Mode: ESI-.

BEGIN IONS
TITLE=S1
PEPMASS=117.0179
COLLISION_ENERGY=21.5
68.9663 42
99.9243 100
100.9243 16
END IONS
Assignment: Likely inorganic or metal-containing ion. (p = 0.80) The spectrum may be mixed. Elutes at 7.7 min.

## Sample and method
Organism or sample type: Solanum lycopersicum
Mass spectrometer: Thermo Q Exactive Plus Orbitrap
Sample metadata: treatment: hypoxia (48 h waterlogging); method: C30 reversed phase, negative mode; strain: Moneymaker; extract: isopropanol/chloroform/methanol lipid extraction; material: roots; chromatography: Reversed phase; Thermo Accucore C30 (150 x 2.1mm,2.6um)
Project: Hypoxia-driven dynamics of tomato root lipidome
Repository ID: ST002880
